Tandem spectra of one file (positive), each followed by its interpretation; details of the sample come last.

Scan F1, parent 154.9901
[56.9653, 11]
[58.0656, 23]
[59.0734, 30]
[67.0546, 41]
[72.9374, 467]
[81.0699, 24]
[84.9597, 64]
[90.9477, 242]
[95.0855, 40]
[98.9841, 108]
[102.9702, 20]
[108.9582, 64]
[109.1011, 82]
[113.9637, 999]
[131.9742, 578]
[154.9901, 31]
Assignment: Likely inorganic or metal-containing ion. Estimated probability 0.80. Observed at 3.3 min.

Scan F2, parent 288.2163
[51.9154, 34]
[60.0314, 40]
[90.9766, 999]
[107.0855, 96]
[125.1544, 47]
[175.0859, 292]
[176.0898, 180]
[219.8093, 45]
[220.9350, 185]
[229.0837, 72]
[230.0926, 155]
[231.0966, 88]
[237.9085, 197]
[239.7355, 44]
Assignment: Likely inorganic or metal-containing ion. This scan alone may not settle the call. Estimated probability 0.78. Observed at 3.2 min.

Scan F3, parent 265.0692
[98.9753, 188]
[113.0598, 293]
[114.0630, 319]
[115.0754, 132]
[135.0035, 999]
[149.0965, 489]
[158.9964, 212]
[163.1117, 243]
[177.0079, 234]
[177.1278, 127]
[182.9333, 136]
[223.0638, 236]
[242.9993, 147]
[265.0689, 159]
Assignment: The ion is C12H10N4NaO2+. Another ion of the same compound would help confirm this. Observed at 3.2 min.

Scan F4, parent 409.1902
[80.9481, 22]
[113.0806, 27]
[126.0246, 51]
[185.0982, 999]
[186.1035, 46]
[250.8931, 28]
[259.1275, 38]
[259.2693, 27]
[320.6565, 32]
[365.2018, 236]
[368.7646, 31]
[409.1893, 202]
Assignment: Precursor loses CO2 to 365.2018. Formula candidates: C19H29N4O4S+ 0.12. Observed at 3.2 min.

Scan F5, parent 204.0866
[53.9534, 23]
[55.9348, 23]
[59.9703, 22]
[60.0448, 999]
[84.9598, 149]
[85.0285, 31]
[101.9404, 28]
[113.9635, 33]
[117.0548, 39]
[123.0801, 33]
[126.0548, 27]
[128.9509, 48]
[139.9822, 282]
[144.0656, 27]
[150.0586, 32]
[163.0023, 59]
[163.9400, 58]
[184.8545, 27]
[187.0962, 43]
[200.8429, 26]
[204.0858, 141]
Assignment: Best ion formula, uncertain: C8H14NO5+. This scan alone may not settle the call. Estimated probability 0.69. Observed at 3.2 min.
Peak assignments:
- m/z 60.0448 C2H6NO+
- m/z 204.0858 C8H14NO5+ (precursor)

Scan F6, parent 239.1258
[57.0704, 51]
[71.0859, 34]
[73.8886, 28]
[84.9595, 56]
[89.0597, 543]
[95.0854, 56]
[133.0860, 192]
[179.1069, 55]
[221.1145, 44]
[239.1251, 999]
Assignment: Low-mass fragments fit 133.0860 C6H13O3+, 95.0854 C7H11+, 89.0597 C4H9O2+, 71.0859 C5H11+, 57.0704 C4H9+. Formula candidates: C11H20NaO4+ 0.14. Observed at 3.3 min.

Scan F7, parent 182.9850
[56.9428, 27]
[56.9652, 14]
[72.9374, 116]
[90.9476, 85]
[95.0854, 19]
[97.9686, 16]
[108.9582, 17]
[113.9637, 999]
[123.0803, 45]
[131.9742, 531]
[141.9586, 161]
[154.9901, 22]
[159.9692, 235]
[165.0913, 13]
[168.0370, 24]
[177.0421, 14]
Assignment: Likely inorganic or metal-containing ion. Estimated probability 0.80. Observed at 3.2 min.

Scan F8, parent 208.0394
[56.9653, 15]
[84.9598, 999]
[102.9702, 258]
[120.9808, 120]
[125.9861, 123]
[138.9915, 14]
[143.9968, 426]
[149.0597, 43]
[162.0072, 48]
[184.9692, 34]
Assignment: Probably not a sample metabolite as such: calcium adduct ion, CaC7H10N3O2+. Estimated probability 0.80. Observed at 3.3 min.

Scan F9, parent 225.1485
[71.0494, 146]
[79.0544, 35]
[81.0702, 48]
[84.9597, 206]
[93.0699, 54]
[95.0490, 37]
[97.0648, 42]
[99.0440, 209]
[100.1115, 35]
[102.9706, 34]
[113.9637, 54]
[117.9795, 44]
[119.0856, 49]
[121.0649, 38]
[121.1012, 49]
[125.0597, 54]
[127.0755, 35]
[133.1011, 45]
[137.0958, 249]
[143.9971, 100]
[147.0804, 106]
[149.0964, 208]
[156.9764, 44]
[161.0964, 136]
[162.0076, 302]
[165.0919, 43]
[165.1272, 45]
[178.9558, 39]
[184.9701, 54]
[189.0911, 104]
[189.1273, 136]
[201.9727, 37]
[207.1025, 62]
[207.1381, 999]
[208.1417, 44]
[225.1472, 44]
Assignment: C13H21O3+; most likely C13H20O3 as [M+H]+. No structure assigned. Estimated probability 0.86. Observed at 3.2 min.
Peak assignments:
- m/z 71.0494 C4H7O+
- m/z 81.0702 C6H9+
- m/z 93.0699 C7H9+
- m/z 97.0648 C6H9O+
- m/z 99.0440 C5H7O2+
- m/z 119.0856 C9H11+
- m/z 121.1012 C9H13+
- m/z 125.0597 C7H9O2+
- m/z 133.1011 C10H13+ loss of C3H8O3
- m/z 137.0958 C9H13O+ loss of C4H8O2
- m/z 147.0804 C10H11O+ loss of C3H10O2
- m/z 149.0964 C10H13O+ loss of C3H8O2
- m/z 161.0964 C11H13O+ loss of C2H8O2
- m/z 165.0919 C10H13O2+ loss of C3H8O
- m/z 165.1272 C11H17O+ loss of C2H4O2
- m/z 189.1273 C13H17O+ loss of 2 H2O
- m/z 207.1381 C13H19O2+ loss of H2O
- m/z 225.1472 C13H21O3+ (precursor)

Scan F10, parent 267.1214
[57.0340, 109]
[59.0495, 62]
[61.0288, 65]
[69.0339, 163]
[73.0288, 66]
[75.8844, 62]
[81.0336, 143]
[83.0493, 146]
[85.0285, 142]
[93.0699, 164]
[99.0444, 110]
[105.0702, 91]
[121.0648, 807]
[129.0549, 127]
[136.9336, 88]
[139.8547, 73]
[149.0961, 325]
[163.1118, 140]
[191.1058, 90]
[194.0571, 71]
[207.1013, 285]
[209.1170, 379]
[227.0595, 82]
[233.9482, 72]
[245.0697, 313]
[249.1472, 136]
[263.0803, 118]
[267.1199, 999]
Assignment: Precursor loses C2H4O2 to 207.1013, C6H10O4 to 121.0648. Low-mass fragments fit 163.1118 C11H15O+, 149.0961 C10H13O+, 129.0549 C6H9O3+, 121.0648 C8H9O+, 105.0702 C8H9+, 99.0444 C5H7O2+, 93.0699 C7H9+, 85.0285 C4H5O2+, 83.0493 C5H7O+, 81.0336 C5H5O+, 73.0288 C3H5O2+, 69.0339 C4H5O+, 61.0288 C2H5O2+, 59.0495 C3H7O+, 57.0340 C3H5O+. Formula candidates: C14H19O5+ 0.18. Observed at 3.3 min.

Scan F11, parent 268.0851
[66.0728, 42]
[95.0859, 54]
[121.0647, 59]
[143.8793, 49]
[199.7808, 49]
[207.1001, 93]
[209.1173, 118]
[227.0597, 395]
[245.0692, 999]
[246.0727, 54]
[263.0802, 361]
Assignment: Low-mass fragments fit 121.0647 C8H9O+, 95.0859 C7H11+. Observed at 3.3 min.

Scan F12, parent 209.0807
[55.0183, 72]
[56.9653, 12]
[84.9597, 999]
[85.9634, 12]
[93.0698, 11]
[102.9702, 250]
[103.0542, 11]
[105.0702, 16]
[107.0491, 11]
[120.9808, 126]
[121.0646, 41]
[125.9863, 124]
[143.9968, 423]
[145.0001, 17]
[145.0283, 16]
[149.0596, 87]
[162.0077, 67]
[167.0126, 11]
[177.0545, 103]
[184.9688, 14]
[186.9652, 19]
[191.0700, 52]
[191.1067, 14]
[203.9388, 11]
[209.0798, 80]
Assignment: Best ion formula, uncertain: C11H13O4+. The call may need more than this one scan. Some main peaks are unassigned, so the spectrum may be mixed. Observed at 3.2 min.

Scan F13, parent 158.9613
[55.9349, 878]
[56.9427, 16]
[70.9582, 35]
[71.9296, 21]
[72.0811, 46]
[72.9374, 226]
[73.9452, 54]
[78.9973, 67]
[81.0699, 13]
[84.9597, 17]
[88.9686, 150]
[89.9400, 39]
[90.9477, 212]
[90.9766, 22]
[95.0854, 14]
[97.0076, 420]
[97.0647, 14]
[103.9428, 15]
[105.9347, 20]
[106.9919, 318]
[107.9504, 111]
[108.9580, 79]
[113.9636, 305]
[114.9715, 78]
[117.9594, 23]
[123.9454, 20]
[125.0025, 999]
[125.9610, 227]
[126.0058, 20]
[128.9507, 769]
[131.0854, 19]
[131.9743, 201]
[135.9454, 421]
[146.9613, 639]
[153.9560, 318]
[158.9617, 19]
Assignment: Likely inorganic or metal-containing ion. Estimated probability 0.80. Observed at 3.2 min.

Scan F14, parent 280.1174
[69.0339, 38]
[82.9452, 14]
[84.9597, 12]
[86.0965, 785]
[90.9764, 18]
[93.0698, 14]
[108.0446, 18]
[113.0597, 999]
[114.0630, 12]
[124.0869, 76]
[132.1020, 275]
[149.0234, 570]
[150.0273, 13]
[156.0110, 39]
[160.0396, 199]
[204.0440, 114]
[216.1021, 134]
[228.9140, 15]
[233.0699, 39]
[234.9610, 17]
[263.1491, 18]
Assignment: Tentatively 2-[[(1S)-1-carboxy-3-methylbutyl]carbamoyl]benzoic acid, CC(C)CC(NC(=O)c1ccccc1C(=O)O)C(=O)O or a related isomer (C14H17NO5, [M+H]+). Estimated probability 0.62. Observed at 3.2 min.
Peak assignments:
- m/z 86.0965 C5H12N+
- m/z 113.0597 C6H9O2+
- m/z 132.1020 C6H14NO2+
- m/z 149.0234 C8H5O3+
- m/z 160.0396 C9H6NO2+
- m/z 216.1021 C13H14NO2+ loss of CH2O2 + H2O
Chance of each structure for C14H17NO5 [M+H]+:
- 2-[[(1S)-1-carboxy-3-methylbutyl]carbamoyl]benzoic acid, CC(C)CC(NC(=O)c1ccccc1C(=O)O)C(=O)O 0.62
- CCC(C)C(NC(=O)c1ccccc1C(=O)O)C(=O)O (in silico) 0.03
- something else 0.35

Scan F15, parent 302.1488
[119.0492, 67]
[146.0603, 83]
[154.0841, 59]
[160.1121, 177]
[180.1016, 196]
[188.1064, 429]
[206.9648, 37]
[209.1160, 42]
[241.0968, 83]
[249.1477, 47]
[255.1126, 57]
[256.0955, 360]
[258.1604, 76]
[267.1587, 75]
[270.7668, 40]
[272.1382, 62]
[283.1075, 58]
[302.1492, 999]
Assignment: Precursor loses CH2O to 272.1382. Low-mass fragments fit 160.1121 C11H14N+. Observed at 3.2 min.
